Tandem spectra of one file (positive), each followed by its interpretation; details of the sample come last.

{"title": "F1", "precursor": 384.1146, "peak_mz": [86.0964, 117.0737, 136.0750, 162.0769, 179.9467, 192.0504, 196.9577, 201.1164, 206.0687, 209.0933, 235.0632, 252.0718, 287.0576, 294.9212], "RelativeIntensity": [16, 10, 10, 33, 10, 13, 10, 10, 10, 10, 11, 100, 9, 14], "ann": ["C5H12N+", "", "C8H10NO+", "", "", "C6H10NO6+", "", "", "", "", "", "", "", ""]}
[M+H]+ of C14H17N5O8, probably S-N6-succinyladenosine, O=C(O)CC(Nc1ncnc2c1ncn2C1OC(CO)C(O)C1O)C(=O)O. (p = 0.81). Elutes at 111 s.
Candidates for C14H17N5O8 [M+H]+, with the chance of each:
  81% S-N6-succinyladenosine, O=C(O)CC(Nc1ncnc2c1ncn2C1OC(CO)C(O)C1O)C(=O)O
  19% something else

{"title": "F2", "precursor": 229.1555, "peak_mz": [84.0432, 84.0789, 85.0376, 86.0965, 97.9687, 113.1076, 135.9451, 141.1010, 142.1059, 145.9283, 166.9738, 169.0992, 181.9501, 229.1566], "RelativeIntensity": [6, 4, 5, 100, 4, 13, 5, 20, 5, 12, 3, 7, 4, 4], "ann": ["", "", "", "C5H12N+", "", "C6H13N2+", "", "", "", "", "", "", "", "C11H21N2O3+ (precursor)"]}
Ion C11H21N2O3+, likely [M+H]+ of C11H20N2O3; structure open. A better scan would help confirm this. (p = 0.83). Elutes at 101 s.

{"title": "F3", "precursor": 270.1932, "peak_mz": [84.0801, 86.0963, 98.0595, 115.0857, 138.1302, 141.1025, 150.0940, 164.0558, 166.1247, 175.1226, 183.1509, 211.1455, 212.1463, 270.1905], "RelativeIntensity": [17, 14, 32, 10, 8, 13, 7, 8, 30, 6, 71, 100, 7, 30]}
Tentative composition C12H24N5O2+. A better scan would help confirm this. Elutes at 106 s.

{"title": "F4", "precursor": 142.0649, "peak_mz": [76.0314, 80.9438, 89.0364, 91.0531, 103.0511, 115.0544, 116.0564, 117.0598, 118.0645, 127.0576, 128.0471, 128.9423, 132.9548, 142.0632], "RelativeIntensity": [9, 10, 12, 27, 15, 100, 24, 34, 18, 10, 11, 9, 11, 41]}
Tentative composition C10H8N+. A better scan would help confirm this. Elutes at 128 s.

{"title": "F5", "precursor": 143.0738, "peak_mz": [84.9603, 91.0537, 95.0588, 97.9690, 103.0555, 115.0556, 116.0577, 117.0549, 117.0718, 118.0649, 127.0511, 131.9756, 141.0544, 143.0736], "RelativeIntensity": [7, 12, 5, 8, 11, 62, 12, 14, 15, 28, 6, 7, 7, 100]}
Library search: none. Formula: undetermined. Elutes at 129 s.

{"title": "F6", "precursor": 146.0597, "peak_mz": [78.9961, 90.0474, 91.0542, 92.0551, 97.9652, 98.9737, 115.0541, 116.0475, 117.0583, 118.0651, 143.0743, 144.0536, 144.0797, 146.0606], "RelativeIntensity": [15, 13, 100, 18, 7, 7, 20, 14, 25, 48, 18, 7, 41, 12], "ann": ["", "C7H6+•", "C7H7+ (C2HNO lost)", "", "", "", "", "", "", "C8H8N+ (CO lost)", "", "", "", ""]}
Composition C9H8NO+; not identified further. Class: Indoles and derivatives. A better scan would help confirm this. (p = 0.98). Elutes at 125 s.

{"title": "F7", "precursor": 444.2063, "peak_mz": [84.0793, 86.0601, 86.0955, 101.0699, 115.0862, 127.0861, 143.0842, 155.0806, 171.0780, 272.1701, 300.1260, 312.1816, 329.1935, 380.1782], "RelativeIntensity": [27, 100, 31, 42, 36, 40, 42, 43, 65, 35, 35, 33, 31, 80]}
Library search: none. Formula: undetermined. By mass alone: 115.0862 C5H11N2O+, 86.0955 C5H12N+, 86.0601 C4H8NO+. Often a marker: 86.0955 (leucine or isoleucine immonium); isomers are possible. Elutes at 134 s.

{"title": "F8", "precursor": 229.1555, "peak_mz": [86.0969, 87.0998, 105.0718, 110.0694, 113.1079, 116.0704, 118.9415, 119.9418, 130.0686, 135.0864, 136.9322, 136.9532, 141.1017, 182.0956], "RelativeIntensity": [68, 9, 9, 10, 12, 100, 14, 8, 10, 9, 10, 14, 24, 8], "ann": ["C5H12N+", "", "", "", "C6H13N2+", "C5H10NO2+", "", "", "", "", "", "", "C7H13N2O+ (C4H8O2 lost)", ""]}
Ion C11H21N2O3+, likely [M+H]+ of C11H20N2O3; structure open. Class: Carboxylic acids and derivatives. (p = 0.83). Elutes at 121 s.
Candidates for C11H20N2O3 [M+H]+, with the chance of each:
  7% H-Ile-Pro-OH, CCC(C)C(N)C(=O)N1CCCC1C(=O)O
  7% Leucylproline, CC(C)CC(N)C(=O)N1CCCC1C(=O)O
  86% something else

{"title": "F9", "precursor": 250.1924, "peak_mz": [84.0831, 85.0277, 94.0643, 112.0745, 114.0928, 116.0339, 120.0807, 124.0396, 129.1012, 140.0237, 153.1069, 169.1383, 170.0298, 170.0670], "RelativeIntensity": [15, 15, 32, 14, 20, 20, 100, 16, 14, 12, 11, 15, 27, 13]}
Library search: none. Formula: undetermined. By mass alone: 120.0807 C8H10N+, 94.0643 C6H8N+. Often a marker: 120.0807 (phenylalanine immonium); isomers are possible. Elutes at 134 s.

{"title": "F10", "precursor": 409.1862, "peak_mz": [129.1016, 136.0736, 145.0612, 146.0598, 188.0714, 189.0455, 189.0732, 205.0999, 205.8724, 233.1298, 266.0369, 316.9441, 356.8386, 361.0693], "RelativeIntensity": [7, 6, 6, 18, 100, 5, 19, 24, 6, 6, 6, 6, 6, 6], "ann": ["C6H13N2O+", "", "C5H9N2O3+", "C9H8NO+", "C11H10NO2+", "", "", "", "", "", "", "", "", ""]}
Ion C22H25N4O4+, likely [M+H]+ of C22H24N4O4; structure open. (p = 0.76). Elutes at 127 s.

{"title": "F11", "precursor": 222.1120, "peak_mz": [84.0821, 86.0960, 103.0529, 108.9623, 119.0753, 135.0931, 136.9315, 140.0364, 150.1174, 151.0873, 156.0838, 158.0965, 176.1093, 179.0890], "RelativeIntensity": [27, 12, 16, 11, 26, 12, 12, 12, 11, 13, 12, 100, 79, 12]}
Ion C12H16NO3+, likely [M+H]+ of C12H15NO3; structure open. Elutes at 99 s.

{"title": "F12", "precursor": 247.1295, "peak_mz": [86.0961, 91.0563, 120.0804, 128.1075, 132.1039, 154.0509, 154.0729, 155.1182, 163.0905, 163.9131, 164.1169, 174.0323, 201.1226, 228.8924], "RelativeIntensity": [100, 6, 6, 6, 32, 7, 5, 6, 6, 5, 8, 6, 16, 5], "ann": ["C5H12N+", "", "C8H10N+", "C7H14NO+", "", "", "", "C8H15N2O+ (C2H4O4 lost)", "", "", "", "", "C9H17N2O3+ (CH2O2 lost)", ""]}
Tentative composition C10H19N2O5+. Class: Carboxylic acids and derivatives. (p = 0.63). Elutes at 98 s.

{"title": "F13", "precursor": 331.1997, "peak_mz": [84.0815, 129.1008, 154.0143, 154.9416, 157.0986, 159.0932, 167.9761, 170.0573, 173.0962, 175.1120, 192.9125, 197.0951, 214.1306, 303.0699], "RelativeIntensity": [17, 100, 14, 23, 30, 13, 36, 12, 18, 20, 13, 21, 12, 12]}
Tentative composition C14H27N4O5+. A better scan would help confirm this. Elutes at 96 s.

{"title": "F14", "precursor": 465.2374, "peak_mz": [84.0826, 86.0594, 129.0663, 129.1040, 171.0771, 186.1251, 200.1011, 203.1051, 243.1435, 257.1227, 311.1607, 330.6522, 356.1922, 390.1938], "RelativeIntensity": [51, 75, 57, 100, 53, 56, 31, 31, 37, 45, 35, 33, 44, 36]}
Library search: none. Formula: undetermined. By mass alone: 86.0594 C4H8NO+. Elutes at 134 s.

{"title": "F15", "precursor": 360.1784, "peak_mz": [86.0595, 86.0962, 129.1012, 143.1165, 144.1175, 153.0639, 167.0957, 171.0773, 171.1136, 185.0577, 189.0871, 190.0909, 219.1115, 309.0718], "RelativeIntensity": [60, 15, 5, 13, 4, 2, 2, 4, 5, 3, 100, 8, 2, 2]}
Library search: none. Formula: undetermined. By mass alone: 86.0962 C5H12N+, 86.0595 C4H8NO+. Often a marker: 86.0962 (leucine or isoleucine immonium); isomers are possible. Elutes at 96 s.

{"title": "F16", "precursor": 304.1530, "peak_mz": [86.0971, 127.0533, 130.0578, 132.1006, 143.1175, 145.0607, 157.1066, 159.9300, 184.0036, 185.9883, 189.1275, 213.0964, 215.9804, 228.0525], "RelativeIntensity": [100, 11, 10, 21, 44, 31, 10, 9, 10, 9, 13, 9, 12, 10], "ann": ["C5H12N+", "C10H7+", "", "", "", "", "", "", "", "", "C13H17O+", "", "", ""]}
Tentative composition C17H22NO4+. A better scan would help confirm this. (p = 0.72). Elutes at 116 s.

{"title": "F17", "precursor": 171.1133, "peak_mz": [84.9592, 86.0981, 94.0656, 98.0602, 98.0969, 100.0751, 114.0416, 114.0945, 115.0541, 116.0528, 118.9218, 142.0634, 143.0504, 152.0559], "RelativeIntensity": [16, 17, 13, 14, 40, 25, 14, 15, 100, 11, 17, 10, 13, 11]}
Ion C8H15N2O2+, likely [M+H]+ of C8H14N2O2; structure open. Much of the strong signal is not assigned to this ion. Elutes at 132 s.

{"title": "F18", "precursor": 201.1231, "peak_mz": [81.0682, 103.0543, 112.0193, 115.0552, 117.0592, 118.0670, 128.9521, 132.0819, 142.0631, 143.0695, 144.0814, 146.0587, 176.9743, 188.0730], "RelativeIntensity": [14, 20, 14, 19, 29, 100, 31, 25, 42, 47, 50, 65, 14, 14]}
Tentative composition C9H17N2O3+. A better scan would help confirm this. Much of the strong signal is not assigned to this ion. Elutes at 128 s.

{"title": "F19", "precursor": 430.1714, "peak_mz": [91.0544, 115.0368, 143.1204, 144.0820, 156.0783, 166.0880, 171.0751, 174.0930, 234.1136, 235.1260, 252.1245, 262.1074, 280.1179, 281.1181], "RelativeIntensity": [12, 13, 12, 14, 14, 14, 15, 12, 52, 13, 21, 39, 100, 31], "ann": ["C7H7+", "", "", "", "", "", "", "", "C13H16NO3+", "", "", "C14H16NO4+", "C14H18NO5+", "C18H17O3+"]}
Ion C19H28NO10+, likely [M+H]+ of C19H27NO10; structure open. A better scan would help confirm this. (p = 0.91). Elutes at 94 s.

{"title": "F20", "precursor": 223.1088, "peak_mz": [81.0733, 103.0549, 104.0612, 120.0803, 129.0693, 129.1016, 132.0449, 136.9286, 152.1201, 154.9457, 158.0568, 159.9710, 180.1144, 198.1232], "RelativeIntensity": [4, 8, 6, 100, 4, 4, 3, 5, 21, 5, 5, 3, 24, 8], "ann": ["", "C8H7+", "", "C8H10N+", "", "", "", "", "", "", "", "", "", ""]}
Ion C11H15N2O3+, likely [M+H]+ of C11H14N2O3; structure open. (p = 0.77). Elutes at 85 s.

{"title": "F21", "precursor": 307.0411, "peak_mz": [86.0949, 123.1230, 132.0117, 140.0190, 141.0161, 158.0307, 159.0849, 167.0550, 167.1167, 186.0226, 195.1120, 200.9546, 217.9984, 283.0605], "RelativeIntensity": [16, 23, 18, 78, 17, 28, 15, 15, 21, 100, 49, 17, 22, 19], "ann": ["", "", "C4H6NO2S+", "C3H10NOS2+", "C2H9N2OS2+", "", "", "", "", "C7H8NO3S+", "C10H15N2O2+", "", "C6H6N2O5S+•", ""]}
Tentative composition C10H15N2O5S2+. A better scan would help confirm this. (p = 0.61). Elutes at 95 s.

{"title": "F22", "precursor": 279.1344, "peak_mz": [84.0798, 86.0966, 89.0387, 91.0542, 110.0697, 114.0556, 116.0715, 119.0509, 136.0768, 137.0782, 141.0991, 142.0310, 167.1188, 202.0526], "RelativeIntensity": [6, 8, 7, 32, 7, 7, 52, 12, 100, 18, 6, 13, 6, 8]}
Composition C14H19N2O4+; not identified further. Elutes at 103 s.

{"title": "F23", "precursor": 194.1183, "peak_mz": [95.0502, 106.0029, 106.9959, 107.0498, 107.0869, 131.0209, 134.9717, 135.0443, 136.0463, 136.9289, 140.0355, 174.0606, 185.0988, 188.9256], "RelativeIntensity": [5, 5, 4, 53, 4, 4, 5, 100, 11, 6, 4, 5, 4, 10], "ann": ["", "", "", "C7H7O+ (C4H9NO lost)", "", "", "", "C8H7O2+ (C3H9N lost)", "", "", "", "", "", ""]}
Composition C11H16NO2+; not identified further. A better scan would help confirm this. (p = 0.97). Elutes at 132 s.

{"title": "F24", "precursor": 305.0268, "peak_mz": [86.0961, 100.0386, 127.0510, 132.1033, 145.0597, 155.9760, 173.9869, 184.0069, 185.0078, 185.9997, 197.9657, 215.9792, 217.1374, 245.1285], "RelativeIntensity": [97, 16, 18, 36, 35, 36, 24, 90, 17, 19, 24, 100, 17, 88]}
Composition C10H13N2O5S2+; not identified further. A better scan would help confirm this. Elutes at 120 s.

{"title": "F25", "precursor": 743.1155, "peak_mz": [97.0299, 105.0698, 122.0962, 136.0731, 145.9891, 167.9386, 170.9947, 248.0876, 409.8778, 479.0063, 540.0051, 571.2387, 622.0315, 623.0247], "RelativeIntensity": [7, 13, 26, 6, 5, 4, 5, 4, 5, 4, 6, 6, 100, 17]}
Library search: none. Formula: undetermined. By mass alone: 122.0962 C8H12N+, 105.0698 C8H9+. Elutes at 88 s.

{"title": "F26", "precursor": 446.2228, "peak_mz": [86.0597, 86.0960, 143.0828, 143.1176, 148.0607, 163.0705, 171.0776, 187.0743, 189.0873, 196.0680, 231.1001, 258.1069, 276.1188, 277.1294], "RelativeIntensity": [100, 61, 50, 74, 14, 12, 52, 16, 14, 13, 16, 30, 76, 19], "ann": ["C4H8NO+", "C5H12N+", "", "C7H15N2O+", "C5H10NO4+", "C5H11N2O4+", "", "", "C7H13N2O4+", "", "C12H13N3O2+•", "", "C10H18N3O6+", "C12H21O7+"]}
Ion C18H32N5O8+, likely [M+H]+ of C18H31N5O8; structure open. (p = 0.87). Elutes at 108 s.

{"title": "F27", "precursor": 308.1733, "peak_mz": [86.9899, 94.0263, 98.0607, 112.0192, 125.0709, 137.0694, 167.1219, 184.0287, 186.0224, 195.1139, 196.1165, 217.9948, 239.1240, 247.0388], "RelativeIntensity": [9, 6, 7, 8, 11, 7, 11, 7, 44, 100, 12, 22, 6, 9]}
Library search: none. Formula: undetermined. By mass alone: 98.0607 C5H8NO+. Elutes at 93 s.

{"title": "F28", "precursor": 285.1351, "peak_mz": [83.0593, 84.0811, 98.0977, 110.0711, 111.0755, 120.0809, 121.0858, 136.9315, 163.0930, 166.0626, 171.0776, 212.1180, 268.1039, 285.1328], "RelativeIntensity": [8, 9, 7, 100, 8, 35, 8, 8, 7, 21, 8, 25, 7, 20], "ann": ["", "C5H10N+", "", "C5H8N3+", "", "C8H10N+", "", "", "", "", "", "C13H14N3+ (C2H3NO2 lost)", "", "C15H17N4O2+ (precursor)"]}
Ion C15H17N4O2+, likely [M+H]+ of C15H16N4O2; structure open. (p = 0.77). Elutes at 117 s.
Candidates, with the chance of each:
  15% CYCLO(-HIS-PHE), O=C1NC(Cc2cnc[nH]2)C(=O)NC1Cc1ccccc1 as [M+H]+
  3% Histidinyl-Phenylalanine, NC(Cc1cnc[nH]1)C(=O)NC(Cc1ccccc1)C(=O)O as [M+H-H2O]+
  82% something else

{"title": "F29", "precursor": 118.0653, "peak_mz": [78.9827, 89.0381, 90.0424, 91.0540, 92.0592, 100.9297, 103.0529, 116.0593, 118.0674], "RelativeIntensity": [9, 40, 5, 100, 19, 5, 18, 10, 21], "ann": ["", "C7H5+ (CH3N lost)", "", "C7H7+ (HCN lost)", "", "", "", "", ""]}
Composition C8H8N+; not identified further. A better scan would help confirm this. (p = 0.98). Elutes at 126 s.

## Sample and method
Sample origin: Bifidobacterium breve
Mass spectrometer: maXis
Study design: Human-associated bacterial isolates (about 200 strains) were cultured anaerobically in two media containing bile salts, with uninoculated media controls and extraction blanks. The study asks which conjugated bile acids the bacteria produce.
Sample: method: polar C18 reverse phase, positive ESI, maXis Q-ToF; strain: Bifidobacterium breve HPH0326; time: 72 h anaerobic incubation; medium: fecal culture medium with bile salts; extract: methanol; material: bacterial culture
Project: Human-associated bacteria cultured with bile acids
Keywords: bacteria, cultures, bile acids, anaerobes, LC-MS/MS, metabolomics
